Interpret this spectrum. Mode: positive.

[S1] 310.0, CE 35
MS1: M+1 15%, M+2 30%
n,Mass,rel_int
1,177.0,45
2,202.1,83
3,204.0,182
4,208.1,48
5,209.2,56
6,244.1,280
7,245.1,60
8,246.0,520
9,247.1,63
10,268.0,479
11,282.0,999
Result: Likely inorganic or metal-containing ion. A better scan would help confirm this. Estimated probability 0.78. Retention 5.9 min.

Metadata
Study organism: Brassica oleracea var. capitata
Acquired on: LTQ-FT (Thermo Fisher Scientific)
Sample metadata: cultivar: T-767; organism: Brassica oleracea var. capitata; tissue: leaf
Project: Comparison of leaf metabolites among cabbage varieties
